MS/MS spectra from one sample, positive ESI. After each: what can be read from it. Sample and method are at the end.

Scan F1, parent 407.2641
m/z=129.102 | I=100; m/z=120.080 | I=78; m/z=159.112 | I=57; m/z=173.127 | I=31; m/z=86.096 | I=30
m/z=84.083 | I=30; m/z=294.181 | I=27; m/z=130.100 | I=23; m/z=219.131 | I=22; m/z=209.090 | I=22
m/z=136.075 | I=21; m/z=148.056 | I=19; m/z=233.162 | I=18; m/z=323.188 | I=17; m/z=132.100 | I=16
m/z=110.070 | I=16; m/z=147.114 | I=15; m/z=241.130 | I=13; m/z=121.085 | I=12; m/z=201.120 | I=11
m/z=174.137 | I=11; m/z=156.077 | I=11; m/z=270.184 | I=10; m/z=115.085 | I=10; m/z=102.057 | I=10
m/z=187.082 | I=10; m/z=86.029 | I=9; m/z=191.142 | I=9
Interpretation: Tentatively isoleucylphenylalanyllysine, CCC(C)C(N)C(=O)NC(Cc1ccccc1)C(=O)NC(CCCCN)C(=O)O or a related isomer (C21H34N4O4, [M+H]+). Likely class: Polypeptides. A better scan would help confirm this. It comes off at 4.3 min.
Peak formulas, by exact mass: 86.096 = C5H12N+; 110.070 = C5H8N3+; 120.080 = C8H10N+; 136.075 = C8H10NO+; 147.114 = C6H15N2O2+; 156.077 = C6H10N3O2+; 159.112 = C7H15N2O2+; 173.127 = C8H17N2O2+; 187.082 = C6H11N4O3+; 191.142 = C13H19O+; 241.130 = C10H17N4O3+; 270.184 = C18H24NO+; 294.181 = C15H24N3O3+; 323.188 = C19H23N4O+ (C2H12O3 lost)

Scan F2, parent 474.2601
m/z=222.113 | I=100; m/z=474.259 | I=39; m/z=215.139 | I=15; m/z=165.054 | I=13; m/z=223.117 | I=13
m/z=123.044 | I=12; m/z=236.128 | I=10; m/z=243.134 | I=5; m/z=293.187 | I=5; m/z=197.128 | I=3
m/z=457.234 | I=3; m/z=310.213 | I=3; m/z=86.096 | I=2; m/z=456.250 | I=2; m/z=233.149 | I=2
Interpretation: Likely Di-dihydrocaffeoyl spermidine, O=C(CCc1ccc(O)c(O)c1)NCCCCNCCCNC(=O)CCc1ccc(O)c(O)c1 or a close isomer (C25H35N3O6, [M+H]+). Likely class: Phenols. It comes off at 4.3 min.
Ranked candidates for C25H35N3O6 [M+H]+: Di-dihydrocaffeoyl spermidine, O=C(CCc1ccc(O)c(O)c1)NCCCCNCCCNC(=O)CCc1ccc(O)c(O)c1 (46%); NCCCCN(CCCNC(=O)CCc1ccc(O)c(O)c1)C(=O)CCc1ccc(O)c(O)c1 (9%); NCCCN(CCCCNC(=O)CCc1ccc(O)c(O)c1)C(=O)CCc1ccc(O)c(O)c1 (7%); NCCCNCCCCN(C(=O)CCc1ccc(O)c(O)c1)C(=O)CCc1ccc(O)c(O)c1 (3%); something else (35%)
Peak formulas, by exact mass: 123.044 = C7H7O2+; 165.054 = C9H9O3+; 215.139 = C10H19N2O3+; 222.113 = C12H16NO3+; 236.128 = C13H18NO3+; 243.134 = C11H19N2O4+; 474.259 = C25H36N3O6+ precursor

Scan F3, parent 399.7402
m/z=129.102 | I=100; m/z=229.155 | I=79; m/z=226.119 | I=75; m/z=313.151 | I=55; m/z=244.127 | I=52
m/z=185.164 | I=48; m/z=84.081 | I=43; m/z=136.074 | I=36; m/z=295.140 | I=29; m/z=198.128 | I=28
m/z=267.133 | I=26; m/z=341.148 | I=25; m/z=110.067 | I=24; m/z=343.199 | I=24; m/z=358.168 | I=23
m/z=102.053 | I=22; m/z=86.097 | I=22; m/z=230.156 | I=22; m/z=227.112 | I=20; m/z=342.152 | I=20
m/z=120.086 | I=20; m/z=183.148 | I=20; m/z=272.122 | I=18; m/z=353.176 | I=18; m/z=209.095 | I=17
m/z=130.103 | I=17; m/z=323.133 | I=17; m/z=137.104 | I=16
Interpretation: Low-mass fragments fit 102.053 C4H8NO2+, 86.097 C5H12N+, 84.081 C5H10N+. It comes off at 4.3 min.

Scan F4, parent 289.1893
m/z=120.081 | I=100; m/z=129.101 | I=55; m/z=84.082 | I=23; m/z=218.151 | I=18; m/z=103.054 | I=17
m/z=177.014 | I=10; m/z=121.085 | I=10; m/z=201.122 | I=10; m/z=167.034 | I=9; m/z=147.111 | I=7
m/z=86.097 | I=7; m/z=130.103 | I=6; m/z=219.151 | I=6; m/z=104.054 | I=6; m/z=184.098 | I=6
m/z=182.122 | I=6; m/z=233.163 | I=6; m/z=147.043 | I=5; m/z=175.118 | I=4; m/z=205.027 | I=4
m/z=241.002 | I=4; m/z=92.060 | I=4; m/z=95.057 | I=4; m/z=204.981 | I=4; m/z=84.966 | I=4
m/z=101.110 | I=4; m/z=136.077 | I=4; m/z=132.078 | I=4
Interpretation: Ranked ion formulas (unconfirmed): C17H25N2O2+, score 0.18. Low-mass fragments fit 147.111 C6H15N2O2+, 120.081 C8H10N+, 86.097 C5H12N+, 84.082 C5H10N+. It comes off at 4.3 min.

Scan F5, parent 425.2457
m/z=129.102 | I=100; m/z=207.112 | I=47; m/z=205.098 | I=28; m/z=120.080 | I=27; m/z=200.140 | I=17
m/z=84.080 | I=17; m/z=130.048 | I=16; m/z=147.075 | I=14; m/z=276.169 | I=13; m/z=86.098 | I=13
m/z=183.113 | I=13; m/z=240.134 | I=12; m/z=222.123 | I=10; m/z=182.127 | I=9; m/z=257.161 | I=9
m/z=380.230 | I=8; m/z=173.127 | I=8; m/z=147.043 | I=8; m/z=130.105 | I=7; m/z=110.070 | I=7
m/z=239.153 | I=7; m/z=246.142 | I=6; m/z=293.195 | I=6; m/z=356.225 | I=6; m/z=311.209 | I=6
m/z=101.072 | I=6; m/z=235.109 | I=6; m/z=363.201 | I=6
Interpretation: Low-mass fragments fit 147.075 C5H11N2O3+, 101.072 C4H9N2O+, 86.098 C5H12N+, 84.080 C5H10N+. It comes off at 4.4 min.

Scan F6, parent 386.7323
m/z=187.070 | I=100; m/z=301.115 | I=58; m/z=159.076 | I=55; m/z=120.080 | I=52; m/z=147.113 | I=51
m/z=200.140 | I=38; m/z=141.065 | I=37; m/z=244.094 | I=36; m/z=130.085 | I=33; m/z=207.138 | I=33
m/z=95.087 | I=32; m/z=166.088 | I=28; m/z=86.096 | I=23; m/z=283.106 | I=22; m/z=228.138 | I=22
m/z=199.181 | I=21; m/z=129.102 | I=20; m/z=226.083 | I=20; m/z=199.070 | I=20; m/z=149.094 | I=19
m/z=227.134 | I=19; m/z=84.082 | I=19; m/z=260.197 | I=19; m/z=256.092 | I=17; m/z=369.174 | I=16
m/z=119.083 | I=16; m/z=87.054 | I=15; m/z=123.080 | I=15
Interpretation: Low-mass fragments fit 120.080 C8H10N+, 95.087 C7H11+, 87.054 C3H7N2O+, 86.096 C5H12N+, 84.082 C5H10N+. It comes off at 4.4 min.

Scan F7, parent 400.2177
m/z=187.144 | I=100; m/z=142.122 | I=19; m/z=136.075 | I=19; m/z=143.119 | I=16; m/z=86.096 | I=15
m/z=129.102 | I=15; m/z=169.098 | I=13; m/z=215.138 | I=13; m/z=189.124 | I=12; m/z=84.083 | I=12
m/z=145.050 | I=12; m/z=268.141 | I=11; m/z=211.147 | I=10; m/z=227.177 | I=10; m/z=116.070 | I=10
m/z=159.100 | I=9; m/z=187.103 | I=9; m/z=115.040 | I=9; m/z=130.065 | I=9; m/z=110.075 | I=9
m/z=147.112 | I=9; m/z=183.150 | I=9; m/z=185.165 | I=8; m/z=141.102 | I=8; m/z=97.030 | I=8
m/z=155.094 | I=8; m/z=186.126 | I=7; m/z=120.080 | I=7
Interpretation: Best ion formula, uncertain: C16H34NO10+. A better scan would help confirm this. Much of the strong signal is not assigned to this ion. It comes off at 4.4 min.

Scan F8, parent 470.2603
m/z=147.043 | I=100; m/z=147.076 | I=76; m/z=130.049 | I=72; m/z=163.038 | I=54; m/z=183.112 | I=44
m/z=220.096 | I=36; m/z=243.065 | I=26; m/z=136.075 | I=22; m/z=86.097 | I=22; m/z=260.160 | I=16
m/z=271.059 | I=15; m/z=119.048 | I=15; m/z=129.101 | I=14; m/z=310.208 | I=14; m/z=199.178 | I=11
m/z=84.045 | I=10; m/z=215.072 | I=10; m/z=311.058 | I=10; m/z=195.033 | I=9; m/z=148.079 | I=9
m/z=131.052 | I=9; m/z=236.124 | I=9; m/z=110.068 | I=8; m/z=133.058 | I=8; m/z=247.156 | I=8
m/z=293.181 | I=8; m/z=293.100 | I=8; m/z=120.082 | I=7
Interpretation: Low-mass fragments fit 86.097 C5H12N+, 84.045 C4H6NO+. It comes off at 4.4 min.

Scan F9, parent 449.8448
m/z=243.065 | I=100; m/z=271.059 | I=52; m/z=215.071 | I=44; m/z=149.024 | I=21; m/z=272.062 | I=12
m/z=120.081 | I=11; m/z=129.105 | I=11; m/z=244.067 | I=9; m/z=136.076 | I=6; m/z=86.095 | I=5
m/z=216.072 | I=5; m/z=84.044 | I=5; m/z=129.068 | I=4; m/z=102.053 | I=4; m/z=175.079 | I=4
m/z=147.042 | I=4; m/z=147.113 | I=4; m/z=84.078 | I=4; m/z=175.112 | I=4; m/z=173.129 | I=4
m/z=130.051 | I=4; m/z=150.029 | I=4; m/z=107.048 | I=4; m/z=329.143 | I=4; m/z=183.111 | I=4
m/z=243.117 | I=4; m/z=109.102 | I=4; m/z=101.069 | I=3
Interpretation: Low-mass fragments fit 136.076 C8H10NO+, 120.081 C8H10N+. It comes off at 4.4 min.

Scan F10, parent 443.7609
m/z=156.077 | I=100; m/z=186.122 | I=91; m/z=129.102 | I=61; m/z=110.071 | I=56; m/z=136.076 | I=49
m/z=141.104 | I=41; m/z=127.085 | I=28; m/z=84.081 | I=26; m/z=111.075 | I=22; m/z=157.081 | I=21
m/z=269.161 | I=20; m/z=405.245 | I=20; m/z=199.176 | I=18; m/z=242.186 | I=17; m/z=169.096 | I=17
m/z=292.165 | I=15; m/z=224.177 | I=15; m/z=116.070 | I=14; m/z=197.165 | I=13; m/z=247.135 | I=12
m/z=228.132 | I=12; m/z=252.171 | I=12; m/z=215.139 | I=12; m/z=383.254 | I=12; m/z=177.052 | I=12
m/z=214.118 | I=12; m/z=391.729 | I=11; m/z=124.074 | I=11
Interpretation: Low-mass fragments fit 116.070 C5H10NO2+, 84.081 C5H10N+. It comes off at 4.5 min.

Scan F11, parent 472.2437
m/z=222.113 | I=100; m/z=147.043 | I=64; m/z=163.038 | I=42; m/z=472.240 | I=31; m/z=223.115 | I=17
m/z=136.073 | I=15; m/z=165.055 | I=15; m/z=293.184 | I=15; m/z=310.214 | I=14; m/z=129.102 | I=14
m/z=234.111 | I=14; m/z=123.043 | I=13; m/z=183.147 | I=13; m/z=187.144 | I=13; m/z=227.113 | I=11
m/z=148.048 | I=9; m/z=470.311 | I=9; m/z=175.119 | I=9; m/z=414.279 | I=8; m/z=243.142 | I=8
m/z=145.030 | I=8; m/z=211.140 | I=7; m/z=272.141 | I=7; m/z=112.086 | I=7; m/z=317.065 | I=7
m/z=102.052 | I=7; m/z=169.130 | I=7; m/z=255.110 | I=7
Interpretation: Tentatively O=C(C=Cc1ccc(O)c(O)c1)NCCCCNCCCNC(=O)CCc1ccc(O)c(O)c1 (C25H33N3O6, [M+H]+). It comes off at 4.5 min.
Ranked candidates for C25H33N3O6 [M+H]+: O=C(C=Cc1ccc(O)c(O)c1)NCCCCNCCCNC(=O)CCc1ccc(O)c(O)c1 (55%); something else (45%)
Peak formulas, by exact mass: 112.086 = C5H10N3+; 123.043 = C7H7O2+; 147.043 = C9H7O2+; 163.038 = C9H7O3+; 165.055 = C9H9O3+; 183.147 = C10H19N2O+; 187.144 = C9H19N2O2+; 222.113 = C12H16NO3+; 234.111 = C13H16NO3+; 293.184 = C16H25N2O3+; 472.240 = C25H34N3O6+ precursor

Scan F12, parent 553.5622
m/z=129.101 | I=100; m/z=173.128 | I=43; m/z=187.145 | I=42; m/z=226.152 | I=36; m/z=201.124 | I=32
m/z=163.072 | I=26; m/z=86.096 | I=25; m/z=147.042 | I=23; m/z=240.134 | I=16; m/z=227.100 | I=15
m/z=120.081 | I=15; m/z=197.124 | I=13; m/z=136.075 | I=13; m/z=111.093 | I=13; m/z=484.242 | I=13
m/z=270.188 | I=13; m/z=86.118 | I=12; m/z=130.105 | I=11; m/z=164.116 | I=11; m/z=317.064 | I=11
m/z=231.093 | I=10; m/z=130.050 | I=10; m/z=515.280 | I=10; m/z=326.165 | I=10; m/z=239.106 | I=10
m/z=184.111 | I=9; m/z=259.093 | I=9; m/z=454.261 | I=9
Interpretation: Low-mass fragments fit 130.050 C5H8NO3+, 120.081 C8H10N+, 111.093 C6H11N2+, 86.096 C5H12N+. It comes off at 4.5 min.

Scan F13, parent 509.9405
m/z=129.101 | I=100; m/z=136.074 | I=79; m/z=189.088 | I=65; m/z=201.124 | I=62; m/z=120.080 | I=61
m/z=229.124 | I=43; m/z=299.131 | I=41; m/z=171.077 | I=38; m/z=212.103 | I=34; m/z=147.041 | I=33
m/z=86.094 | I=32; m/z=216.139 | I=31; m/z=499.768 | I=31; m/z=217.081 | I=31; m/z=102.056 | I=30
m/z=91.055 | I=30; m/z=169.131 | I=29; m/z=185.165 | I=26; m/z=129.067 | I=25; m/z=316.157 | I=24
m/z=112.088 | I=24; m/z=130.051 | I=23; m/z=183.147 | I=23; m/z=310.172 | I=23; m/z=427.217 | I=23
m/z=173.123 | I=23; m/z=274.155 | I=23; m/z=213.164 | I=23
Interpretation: Low-mass fragments fit 102.056 C4H8NO2+. It comes off at 4.5 min.

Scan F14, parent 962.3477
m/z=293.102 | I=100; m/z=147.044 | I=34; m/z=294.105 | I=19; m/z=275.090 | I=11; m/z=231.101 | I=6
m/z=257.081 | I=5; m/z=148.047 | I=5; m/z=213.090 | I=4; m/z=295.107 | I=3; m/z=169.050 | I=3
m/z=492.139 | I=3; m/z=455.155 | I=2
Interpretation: Best ion formula, uncertain: C42H60NO24+. It comes off at 4.6 min.
Peak formulas, by exact mass: 147.044 = C9H7O2+; 231.101 = C14H15O3+; 257.081 = C15H13O4+; 275.090 = C15H15O5+; 293.102 = C15H17O6+

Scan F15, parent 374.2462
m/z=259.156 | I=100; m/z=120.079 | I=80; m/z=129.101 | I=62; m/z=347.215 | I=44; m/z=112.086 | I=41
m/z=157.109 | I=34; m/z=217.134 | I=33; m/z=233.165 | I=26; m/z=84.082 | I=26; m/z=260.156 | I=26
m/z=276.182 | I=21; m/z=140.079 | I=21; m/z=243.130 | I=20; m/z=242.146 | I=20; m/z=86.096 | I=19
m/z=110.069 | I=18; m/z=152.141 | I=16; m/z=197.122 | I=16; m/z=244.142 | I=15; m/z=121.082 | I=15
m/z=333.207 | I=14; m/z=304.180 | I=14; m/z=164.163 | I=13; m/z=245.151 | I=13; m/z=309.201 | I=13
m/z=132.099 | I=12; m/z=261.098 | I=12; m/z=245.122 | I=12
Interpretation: Low-mass fragments fit 86.096 C5H12N+, 84.082 C5H10N+. It comes off at 4.6 min.

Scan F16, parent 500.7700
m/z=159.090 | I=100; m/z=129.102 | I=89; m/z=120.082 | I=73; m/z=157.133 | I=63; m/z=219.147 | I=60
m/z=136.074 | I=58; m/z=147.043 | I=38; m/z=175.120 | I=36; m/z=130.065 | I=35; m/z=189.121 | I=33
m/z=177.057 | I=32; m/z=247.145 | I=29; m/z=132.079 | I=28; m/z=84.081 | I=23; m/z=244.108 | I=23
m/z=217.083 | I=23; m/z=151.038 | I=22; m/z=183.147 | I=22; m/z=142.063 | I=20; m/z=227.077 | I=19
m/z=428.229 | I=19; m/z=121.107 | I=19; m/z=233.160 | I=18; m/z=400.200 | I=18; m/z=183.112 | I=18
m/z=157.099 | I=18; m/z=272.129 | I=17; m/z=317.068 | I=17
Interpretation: Low-mass fragments fit 130.065 C9H8N+, 84.081 C5H10N+. It comes off at 4.6 min.

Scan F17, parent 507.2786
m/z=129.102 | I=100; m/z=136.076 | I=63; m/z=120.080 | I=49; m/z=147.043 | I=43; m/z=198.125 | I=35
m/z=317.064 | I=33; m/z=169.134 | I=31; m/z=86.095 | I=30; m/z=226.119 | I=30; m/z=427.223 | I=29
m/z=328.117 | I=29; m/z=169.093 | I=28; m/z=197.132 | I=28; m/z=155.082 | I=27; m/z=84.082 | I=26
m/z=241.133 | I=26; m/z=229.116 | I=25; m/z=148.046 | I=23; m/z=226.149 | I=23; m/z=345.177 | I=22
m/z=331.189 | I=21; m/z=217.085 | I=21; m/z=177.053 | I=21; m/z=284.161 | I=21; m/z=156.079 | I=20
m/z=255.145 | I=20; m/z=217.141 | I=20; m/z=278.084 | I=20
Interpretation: Low-mass fragments fit 136.076 C8H10NO+, 86.095 C5H12N+. It comes off at 4.6 min.

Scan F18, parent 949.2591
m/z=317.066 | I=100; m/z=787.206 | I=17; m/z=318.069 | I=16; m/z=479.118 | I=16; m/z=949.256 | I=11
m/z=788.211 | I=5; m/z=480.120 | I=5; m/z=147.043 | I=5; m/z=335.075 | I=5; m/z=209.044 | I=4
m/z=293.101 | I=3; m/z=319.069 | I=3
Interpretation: Tentatively COc1cc(-c2[o+]c3cc(O)cc(OC4OC(CO)C(O)C(O)C4O)c3cc2OC2OC(COC3OC(C)C(OC(=O)C=Cc4ccc(O)c(O)c4)C(O)C3O)C(O)C(O)C2O)cc(O)c1O or a related isomer (C43H49O24, [M]+). Likely class: Flavonoids. It comes off at 4.7 min.
Ranked candidates for C43H49O24 [M]+: COc1cc(-c2[o+]c3cc(O)cc(OC4OC(CO)C(O)C(O)C4O)c3cc2OC2OC(COC3OC(C)C(OC(=O)C=Cc4ccc(O)c(O)c4)C(O)C3O)C(O)C(O)C2O)cc(O)c1O (38%); COc1cc(-c2[o+]c3cc(O)cc(OC4OC(CO)C(O)C(O)C4O)c3cc2OC2OC(COC3OC(C)C(O)C(O)C3O)C(O)C(OC(=O)C=Cc3ccc(O)c(O)c3)C2O)cc(O)c1O (6%); something else (56%)
Peak formulas, by exact mass: 147.043 = C9H7O2+; 209.044 = C10H9O5+; 317.066 = C16H13O7+; 335.075 = C16H15O8+; 479.118 = C22H23O12+; 787.206 = C37H39O19+; 949.256 = C43H49O24+ precursor

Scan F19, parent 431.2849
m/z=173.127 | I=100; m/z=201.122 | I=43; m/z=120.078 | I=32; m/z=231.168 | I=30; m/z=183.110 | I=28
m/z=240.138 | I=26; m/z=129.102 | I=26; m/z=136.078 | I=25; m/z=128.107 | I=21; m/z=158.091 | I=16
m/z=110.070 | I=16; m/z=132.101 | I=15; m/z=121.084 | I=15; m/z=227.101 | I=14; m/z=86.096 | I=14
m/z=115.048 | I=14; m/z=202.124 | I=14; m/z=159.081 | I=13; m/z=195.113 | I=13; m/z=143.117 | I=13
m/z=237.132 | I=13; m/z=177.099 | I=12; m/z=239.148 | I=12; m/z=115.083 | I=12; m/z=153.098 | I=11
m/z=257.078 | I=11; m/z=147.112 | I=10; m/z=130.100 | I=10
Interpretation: C20H39N4O6+; most likely C20H38N4O6 as [M+H]+. No structure assigned. A better scan would help confirm this. It comes off at 4.7 min.
Peak formulas, by exact mass: 86.096 = C5H12N+; 110.070 = C5H8N3+; 128.107 = C7H14NO+; 132.101 = C6H14NO2+; 143.117 = C7H15N2O+; 147.112 = C6H15N2O2+; 158.091 = C6H12N3O2+; 159.081 = C11H11O+; 173.127 = C8H17N2O2+; 177.099 = C5H13N4O3+; 183.110 = C4H15N4O4+; 195.113 = C10H15N2O2+; 201.122 = C9H17N2O3+; 227.101 = C10H15N2O4+; 231.168 = C11H23N2O3+

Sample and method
Species: Solanum tuberosum
Acquired on: maXis Impact
Study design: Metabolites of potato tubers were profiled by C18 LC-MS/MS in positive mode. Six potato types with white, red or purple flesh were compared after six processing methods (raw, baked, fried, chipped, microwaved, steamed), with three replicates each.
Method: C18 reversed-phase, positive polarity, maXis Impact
Flesh color: Purple
Treatment: Steamed
Strain: All Blue
Material: potato tuber
Title: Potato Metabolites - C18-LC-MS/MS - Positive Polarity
